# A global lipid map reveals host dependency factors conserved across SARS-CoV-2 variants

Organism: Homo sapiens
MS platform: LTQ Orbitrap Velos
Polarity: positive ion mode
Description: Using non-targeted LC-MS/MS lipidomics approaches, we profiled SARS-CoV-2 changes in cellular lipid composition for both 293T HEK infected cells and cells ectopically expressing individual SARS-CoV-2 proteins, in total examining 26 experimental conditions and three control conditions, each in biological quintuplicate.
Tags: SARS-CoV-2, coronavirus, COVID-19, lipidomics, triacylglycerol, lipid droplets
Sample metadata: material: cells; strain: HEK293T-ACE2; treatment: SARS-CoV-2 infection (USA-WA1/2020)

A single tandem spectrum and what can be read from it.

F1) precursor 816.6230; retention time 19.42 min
630.6457		6
631.5913		100 [C37H80N2O3P+]
675.4974		94 [C37H72O8P+]
732.6719		5
758.5421		57
Ion formula probably C44H87N3O8P+. Another ion of the same compound would help confirm this. Confidence 0.70.
